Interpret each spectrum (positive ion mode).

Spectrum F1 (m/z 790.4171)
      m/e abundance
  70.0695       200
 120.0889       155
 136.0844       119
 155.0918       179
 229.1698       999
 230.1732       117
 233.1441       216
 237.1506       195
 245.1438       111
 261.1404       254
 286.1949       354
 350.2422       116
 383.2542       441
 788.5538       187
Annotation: Tentatively CCC(C)C(NC(=O)C1CCCN1C(=O)CNC(=O)C1CCCN1C(=O)C(Cc1ccccc1)NC(=O)C1CCCN1C(=O)C(N)Cc1ccc(O)cc1)C(=O)O or a related isomer (C41H55N7O9, [M+H]+). This scan alone may not settle the call. RT = 5.6 min.
Possible structures for C41H55N7O9 [M+H]+ (probability): CCC(C)C(NC(=O)C1CCCN1C(=O)CNC(=O)C1CCCN1C(=O)C(Cc1ccccc1)NC(=O)C1CCCN1C(=O)C(N)Cc1ccc(O)cc1)C(=O)O (0.64); other (0.36)
Peak formulas, by exact mass: m/z 261.1404 C18H17N2+

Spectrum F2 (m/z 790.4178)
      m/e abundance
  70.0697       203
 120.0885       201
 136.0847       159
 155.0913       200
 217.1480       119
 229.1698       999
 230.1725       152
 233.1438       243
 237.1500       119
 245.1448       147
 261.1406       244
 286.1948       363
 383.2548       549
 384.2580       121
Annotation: Ion formula probably C41H56N7O9+. This scan alone may not settle the call. RT = 5.6 min.
Possible structures for C41H55N7O9 [M+H]+ (probability): CCC(C)C(NC(=O)C1CCCN1C(=O)CNC(=O)C1CCCN1C(=O)C(Cc1ccccc1)NC(=O)C1CCCN1C(=O)C(N)Cc1ccc(O)cc1)C(=O)O (0.32); other (0.68)
Peak formulas, by exact mass: m/z 383.2548 C20H35N2O5+; m/z 237.1500 C14H21O3+

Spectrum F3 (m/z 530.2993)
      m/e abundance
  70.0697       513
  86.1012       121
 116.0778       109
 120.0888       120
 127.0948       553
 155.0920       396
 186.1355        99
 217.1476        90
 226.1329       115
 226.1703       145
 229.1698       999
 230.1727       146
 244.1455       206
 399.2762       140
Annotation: Composition C27H40N5O6+; not identified further. This scan alone may not settle the call. RT = 5.6 min

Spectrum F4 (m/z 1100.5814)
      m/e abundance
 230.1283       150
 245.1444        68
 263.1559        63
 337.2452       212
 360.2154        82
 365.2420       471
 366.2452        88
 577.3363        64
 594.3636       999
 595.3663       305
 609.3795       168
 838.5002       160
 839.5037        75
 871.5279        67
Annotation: Composition C55H78N11O13+; not identified further. This scan alone may not settle the call. RT = 5.7 min

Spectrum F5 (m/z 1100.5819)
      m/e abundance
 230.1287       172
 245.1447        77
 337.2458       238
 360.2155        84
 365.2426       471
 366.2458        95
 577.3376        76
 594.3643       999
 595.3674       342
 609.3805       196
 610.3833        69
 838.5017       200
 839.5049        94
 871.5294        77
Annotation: Composition C55H78N11O13+; not identified further. This scan alone may not settle the call. RT = 5.7 min

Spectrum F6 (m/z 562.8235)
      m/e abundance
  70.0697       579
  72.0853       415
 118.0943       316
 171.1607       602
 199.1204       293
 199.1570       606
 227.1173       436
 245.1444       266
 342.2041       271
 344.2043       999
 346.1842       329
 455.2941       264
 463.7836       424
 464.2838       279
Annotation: By mass alone: 171.1607 C8H19N4+. No confident formula. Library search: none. RT = 5.7 min

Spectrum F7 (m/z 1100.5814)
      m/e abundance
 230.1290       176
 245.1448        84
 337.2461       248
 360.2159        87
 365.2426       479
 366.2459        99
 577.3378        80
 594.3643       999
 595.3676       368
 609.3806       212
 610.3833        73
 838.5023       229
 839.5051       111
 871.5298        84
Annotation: Composition C55H78N11O13+; not identified further. This scan alone may not settle the call. RT = 5.7 min

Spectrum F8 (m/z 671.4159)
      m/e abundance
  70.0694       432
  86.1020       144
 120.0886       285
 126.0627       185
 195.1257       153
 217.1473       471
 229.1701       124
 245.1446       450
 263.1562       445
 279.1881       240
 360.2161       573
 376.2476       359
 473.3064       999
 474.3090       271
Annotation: Tentatively CC(C)CC(NC(=O)C(Cc1ccccc1)NC(=O)C1CCCN1C(=O)C1CCCN1C(=O)C(NC(=O)C(N)C(C)C)C(C)C)C(=O)O or a related isomer (C35H54N6O7, [M+H]+). This scan alone may not settle the call. RT = 5.7 min.
Possible structures for C35H54N6O7 [M+H]+ (probability): CC(C)CC(NC(=O)C(Cc1ccccc1)NC(=O)C1CCCN1C(=O)C1CCCN1C(=O)C(NC(=O)C(N)C(C)C)C(C)C)C(=O)O (0.34); other (0.66)
Peak formulas, by exact mass: m/z 217.1473 C14H19NO+•; m/z 195.1257 C11H17NO2+•

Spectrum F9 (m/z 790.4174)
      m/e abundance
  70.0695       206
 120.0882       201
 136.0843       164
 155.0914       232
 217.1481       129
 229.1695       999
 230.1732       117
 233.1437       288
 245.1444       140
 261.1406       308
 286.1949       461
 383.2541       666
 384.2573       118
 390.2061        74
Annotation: Ion formula probably C41H56N7O9+. This scan alone may not settle the call. RT = 5.7 min

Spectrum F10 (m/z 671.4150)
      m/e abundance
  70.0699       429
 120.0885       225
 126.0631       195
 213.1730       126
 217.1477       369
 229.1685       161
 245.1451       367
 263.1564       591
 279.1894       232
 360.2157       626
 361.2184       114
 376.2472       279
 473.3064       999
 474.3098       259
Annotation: Tentatively CC(C)CC(NC(=O)C(Cc1ccccc1)NC(=O)C1CCCN1C(=O)C1CCCN1C(=O)C(NC(=O)C(N)C(C)C)C(C)C)C(=O)O or a related isomer (C35H54N6O7, [M+H]+). This scan alone may not settle the call. RT = 5.8 min.
Possible structures for C35H54N6O7 [M+H]+ (probability): CC(C)CC(NC(=O)C(Cc1ccccc1)NC(=O)C1CCCN1C(=O)C1CCCN1C(=O)C(NC(=O)C(N)C(C)C)C(C)C)C(=O)O (0.34); other (0.66)
Peak formulas, by exact mass: m/z 217.1477 C14H19NO+•

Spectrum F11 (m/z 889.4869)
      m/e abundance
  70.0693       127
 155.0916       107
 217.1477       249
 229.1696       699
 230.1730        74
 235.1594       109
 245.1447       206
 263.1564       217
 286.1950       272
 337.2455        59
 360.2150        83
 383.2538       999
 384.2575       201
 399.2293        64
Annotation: Composition C46H65N8O10+; not identified further. This scan alone may not settle the call. RT = 5.8 min

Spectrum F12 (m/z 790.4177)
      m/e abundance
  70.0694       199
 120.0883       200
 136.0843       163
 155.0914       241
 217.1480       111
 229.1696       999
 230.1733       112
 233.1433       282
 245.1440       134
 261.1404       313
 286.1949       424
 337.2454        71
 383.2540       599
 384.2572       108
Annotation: Ion formula probably C41H56N7O9+. This scan alone may not settle the call. RT = 5.8 min

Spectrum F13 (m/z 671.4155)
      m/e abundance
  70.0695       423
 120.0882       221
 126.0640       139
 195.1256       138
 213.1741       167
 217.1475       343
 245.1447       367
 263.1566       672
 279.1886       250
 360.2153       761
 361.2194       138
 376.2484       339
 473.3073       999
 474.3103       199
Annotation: Tentatively CC(C)CC(NC(=O)C(Cc1ccccc1)NC(=O)C1CCCN1C(=O)C1CCCN1C(=O)C(NC(=O)C(N)C(C)C)C(C)C)C(=O)O or a related isomer (C35H54N6O7, [M+H]+). Likely class: Polypeptides. This scan alone may not settle the call. RT = 5.8 min.
Possible structures for C35H54N6O7 [M+H]+ (probability): CC(C)CC(NC(=O)C(Cc1ccccc1)NC(=O)C1CCCN1C(=O)C1CCCN1C(=O)C(NC(=O)C(N)C(C)C)C(C)C)C(=O)O (0.34); other (0.66)
Peak formulas, by exact mass: m/z 217.1475 C14H19NO+•; m/z 195.1256 C9H15N4O+

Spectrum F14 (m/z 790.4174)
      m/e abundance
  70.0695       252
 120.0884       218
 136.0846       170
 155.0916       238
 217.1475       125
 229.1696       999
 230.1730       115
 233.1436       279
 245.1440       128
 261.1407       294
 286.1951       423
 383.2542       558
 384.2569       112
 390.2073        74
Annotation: Ion formula probably C41H56N7O9+. This scan alone may not settle the call. RT = 5.8 min

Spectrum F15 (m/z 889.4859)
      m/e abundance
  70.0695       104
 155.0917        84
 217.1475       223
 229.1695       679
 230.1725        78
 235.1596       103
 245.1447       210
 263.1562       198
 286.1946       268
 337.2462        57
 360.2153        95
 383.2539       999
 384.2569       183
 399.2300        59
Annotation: Ion C46H65N8O10+, likely [M+H]+ of C46H64N8O10; structure open. This scan alone may not settle the call. RT = 5.8 min.
Possible structures for C46H64N8O10 [M+H]+ (probability): CCC(C)C(NC(=O)C1CCCN1C(=O)CNC(=O)C1CCCN1C(=O)C(Cc1ccccc1)NC(=O)C1CCCN1C(=O)C(Cc1ccc(O)cc1)NC(=O)C(N)C(C)C)C(=O)O (0.31); other (0.69)
Peak formulas, by exact mass: m/z 286.1946 C19H26O2+•; m/z 217.1475 C14H19NO+•

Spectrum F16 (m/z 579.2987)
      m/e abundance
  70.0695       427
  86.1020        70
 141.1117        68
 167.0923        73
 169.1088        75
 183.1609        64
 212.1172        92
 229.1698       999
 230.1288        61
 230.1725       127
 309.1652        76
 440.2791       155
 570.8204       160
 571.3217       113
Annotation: By mass alone: 169.1088 C7H13N4O+, 167.0923 C6H15O5+. No confident formula. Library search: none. RT = 5.9 min

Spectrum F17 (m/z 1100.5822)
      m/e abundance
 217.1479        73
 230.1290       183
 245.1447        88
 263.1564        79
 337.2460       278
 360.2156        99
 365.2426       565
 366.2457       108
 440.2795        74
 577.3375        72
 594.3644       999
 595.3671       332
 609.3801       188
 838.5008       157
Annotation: Composition C55H78N11O13+; not identified further. This scan alone may not settle the call. RT = 5.9 min

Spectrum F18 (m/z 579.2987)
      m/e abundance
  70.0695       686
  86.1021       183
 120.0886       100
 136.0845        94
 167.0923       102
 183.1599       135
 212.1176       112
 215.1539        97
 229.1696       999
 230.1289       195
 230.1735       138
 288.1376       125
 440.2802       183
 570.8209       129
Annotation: By mass alone: 167.0923 C6H15O5+. No confident formula. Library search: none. RT = 5.9 min

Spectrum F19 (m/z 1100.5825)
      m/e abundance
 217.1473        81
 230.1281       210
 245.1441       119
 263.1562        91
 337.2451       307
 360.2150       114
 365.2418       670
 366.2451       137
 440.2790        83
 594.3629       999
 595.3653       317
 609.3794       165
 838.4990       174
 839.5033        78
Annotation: Composition C55H78N11O13+; not identified further. Likely class: Carboxylic acids and derivatives. This scan alone may not settle the call. RT = 5.9 min.
Peak formulas, by exact mass: m/z 440.2790 C23H34N7O2+; m/z 337.2451 C14H33N4O5+; m/z 263.1562 C18H19N2+; m/z 230.1281 C11H14N6+•

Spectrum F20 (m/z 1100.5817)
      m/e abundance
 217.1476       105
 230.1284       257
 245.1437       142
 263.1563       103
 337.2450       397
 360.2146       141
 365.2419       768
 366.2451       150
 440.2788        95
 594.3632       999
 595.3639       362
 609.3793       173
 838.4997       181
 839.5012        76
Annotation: Composition C55H78N11O13+; not identified further. Likely class: Carboxylic acids and derivatives. This scan alone may not settle the call. RT = 6.0 min.
Peak formulas, by exact mass: m/z 440.2788 C23H34N7O2+; m/z 337.2450 C14H33N4O5+; m/z 230.1284 C11H14N6+•; m/z 217.1476 C14H19NO+•

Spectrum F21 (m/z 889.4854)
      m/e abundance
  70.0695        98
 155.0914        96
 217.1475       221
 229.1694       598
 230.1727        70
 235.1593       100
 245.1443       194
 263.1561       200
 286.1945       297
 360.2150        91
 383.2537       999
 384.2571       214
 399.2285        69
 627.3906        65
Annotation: Tentatively CCC(C)C(NC(=O)C1CCCN1C(=O)CNC(=O)C1CCCN1C(=O)C(Cc1ccccc1)NC(=O)C1CCCN1C(=O)C(Cc1ccc(O)cc1)NC(=O)C(N)C(C)C)C(=O)O or a related isomer (C46H64N8O10, [M+H]+). Likely class: Carboxylic acids and derivatives. This scan alone may not settle the call. RT = 6.0 min.
Possible structures for C46H64N8O10 [M+H]+ (probability): CCC(C)C(NC(=O)C1CCCN1C(=O)CNC(=O)C1CCCN1C(=O)C(Cc1ccccc1)NC(=O)C1CCCN1C(=O)C(Cc1ccc(O)cc1)NC(=O)C(N)C(C)C)C(=O)O (0.34); other (0.66)
Peak formulas, by exact mass: m/z 399.2285 C23H31N2O4+; m/z 286.1945 C19H26O2+•; m/z 263.1561 C18H19N2+; m/z 217.1475 C14H19NO+•

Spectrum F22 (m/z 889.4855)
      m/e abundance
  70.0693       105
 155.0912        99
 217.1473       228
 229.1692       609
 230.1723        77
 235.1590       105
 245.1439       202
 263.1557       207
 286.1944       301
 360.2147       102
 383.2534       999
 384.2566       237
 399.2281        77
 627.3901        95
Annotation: Tentatively CCC(C)C(NC(=O)C1CCCN1C(=O)CNC(=O)C1CCCN1C(=O)C(Cc1ccccc1)NC(=O)C1CCCN1C(=O)C(Cc1ccc(O)cc1)NC(=O)C(N)C(C)C)C(=O)O or a related isomer (C46H64N8O10, [M+H]+). Likely class: Carboxylic acids and derivatives. This scan alone may not settle the call. RT = 6.0 min.
Possible structures for C46H64N8O10 [M+H]+ (probability): CCC(C)C(NC(=O)C1CCCN1C(=O)CNC(=O)C1CCCN1C(=O)C(Cc1ccccc1)NC(=O)C1CCCN1C(=O)C(Cc1ccc(O)cc1)NC(=O)C(N)C(C)C)C(=O)O (0.34); other (0.66)
Peak formulas, by exact mass: m/z 383.2534 C16H31N8O3+; m/z 286.1944 C19H26O2+•; m/z 263.1557 C18H19N2+; m/z 217.1473 C14H19NO+•

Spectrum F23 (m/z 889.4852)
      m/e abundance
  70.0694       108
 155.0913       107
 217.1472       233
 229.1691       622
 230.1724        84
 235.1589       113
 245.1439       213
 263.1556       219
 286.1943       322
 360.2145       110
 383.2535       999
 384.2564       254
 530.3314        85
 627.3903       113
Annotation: Tentatively CCC(C)C(NC(=O)C1CCCN1C(=O)CNC(=O)C1CCCN1C(=O)C(Cc1ccccc1)NC(=O)C1CCCN1C(=O)C(Cc1ccc(O)cc1)NC(=O)C(N)C(C)C)C(=O)O or a related isomer (C46H64N8O10, [M+H]+). Likely class: Carboxylic acids and derivatives. This scan alone may not settle the call. RT = 6.0 min.
Possible structures for C46H64N8O10 [M+H]+ (probability): CCC(C)C(NC(=O)C1CCCN1C(=O)CNC(=O)C1CCCN1C(=O)C(Cc1ccccc1)NC(=O)C1CCCN1C(=O)C(Cc1ccc(O)cc1)NC(=O)C(N)C(C)C)C(=O)O (0.34); other (0.66)
Peak formulas, by exact mass: m/z 383.2535 C16H31N8O3+; m/z 286.1943 C19H26O2+•; m/z 263.1556 C18H19N2+; m/z 217.1472 C14H19NO+•

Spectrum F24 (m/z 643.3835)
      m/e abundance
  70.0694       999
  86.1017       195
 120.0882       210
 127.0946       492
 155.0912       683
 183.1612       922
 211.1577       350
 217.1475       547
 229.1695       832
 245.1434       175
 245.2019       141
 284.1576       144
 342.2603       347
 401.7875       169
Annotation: Composition C33H51N6O7+; not identified further. This scan alone may not settle the call. RT = 6.1 min

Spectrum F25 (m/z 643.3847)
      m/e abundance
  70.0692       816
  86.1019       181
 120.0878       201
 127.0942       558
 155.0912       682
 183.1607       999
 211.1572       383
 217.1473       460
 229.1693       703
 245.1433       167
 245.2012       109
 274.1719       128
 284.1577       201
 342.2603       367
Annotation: Ion formula probably C33H51N6O7+. This scan alone may not settle the call. RT = 6.1 min

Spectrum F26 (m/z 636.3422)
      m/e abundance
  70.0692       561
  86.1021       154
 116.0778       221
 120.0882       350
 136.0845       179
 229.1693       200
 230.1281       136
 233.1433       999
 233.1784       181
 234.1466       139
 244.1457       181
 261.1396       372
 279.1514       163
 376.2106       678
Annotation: Ion formula probably C34H46N5O7+. This scan alone may not settle the call. RT = 6.1 min

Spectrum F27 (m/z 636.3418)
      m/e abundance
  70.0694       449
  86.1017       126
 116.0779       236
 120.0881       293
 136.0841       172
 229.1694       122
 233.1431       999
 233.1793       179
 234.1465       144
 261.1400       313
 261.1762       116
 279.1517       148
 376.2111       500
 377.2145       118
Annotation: Composition C34H46N5O7+; not identified further. This scan alone may not settle the call. RT = 6.1 min

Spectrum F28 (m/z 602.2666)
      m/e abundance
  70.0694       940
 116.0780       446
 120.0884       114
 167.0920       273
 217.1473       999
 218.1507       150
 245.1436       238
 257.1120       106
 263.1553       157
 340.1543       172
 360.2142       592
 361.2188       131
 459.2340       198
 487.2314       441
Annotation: Ion C29H40N5O7S+, likely [M+H]+ of C29H39N5O7S; structure open. Likely class: Polypeptides. This scan alone may not settle the call. RT = 6.2 min.
Possible structures for C29H39N5O7S [M+H]+ (probability): CSCCC(NC(=O)C1CCC(=O)N1)C(=O)N1CCCC1C(=O)NC(Cc1ccccc1)C(=O)N1CCCC1C(=O)O (in silico) (0.14); other (0.86)
Peak formulas, by exact mass: m/z 487.2314 C25H33N3O7+•; m/z 459.2340 C25H35N2O4S+; m/z 360.2142 C16H30N3O6+; m/z 257.1120 C15H17N2S+; m/z 245.1436 C10H21N4OS+; m/z 217.1473 C14H19NO+•; m/z 167.0920 C6H15O5+

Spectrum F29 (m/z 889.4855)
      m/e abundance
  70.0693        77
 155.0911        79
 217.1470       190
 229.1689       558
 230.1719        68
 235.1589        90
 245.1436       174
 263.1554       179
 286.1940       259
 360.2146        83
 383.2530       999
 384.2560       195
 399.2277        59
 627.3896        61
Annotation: Tentatively CCC(C)C(NC(=O)C1CCCN1C(=O)CNC(=O)C1CCCN1C(=O)C(Cc1ccccc1)NC(=O)C1CCCN1C(=O)C(Cc1ccc(O)cc1)NC(=O)C(N)C(C)C)C(=O)O or a related isomer (C46H64N8O10, [M+H]+). Likely class: Carboxylic acids and derivatives. This scan alone may not settle the call. RT = 6.3 min.
Possible structures for C46H64N8O10 [M+H]+ (probability): CCC(C)C(NC(=O)C1CCCN1C(=O)CNC(=O)C1CCCN1C(=O)C(Cc1ccccc1)NC(=O)C1CCCN1C(=O)C(Cc1ccc(O)cc1)NC(=O)C(N)C(C)C)C(=O)O (0.21); other (0.79)
Peak formulas, by exact mass: m/z 383.2530 C16H31N8O3+; m/z 286.1940 C19H26O2+•; m/z 263.1554 C18H19N2+; m/z 217.1470 C14H19NO+•

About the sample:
Sample origin: Burkholderia
Instrument: impact
Preparation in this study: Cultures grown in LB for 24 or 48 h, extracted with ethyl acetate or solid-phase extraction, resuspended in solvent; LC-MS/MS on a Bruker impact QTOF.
Run details: extract: solid-phase extraction; medium: LB; strain: Burkholderia cenocepacia J2315; genotype: wild type
Study: Burkholderia trimethoprim LB
Accession: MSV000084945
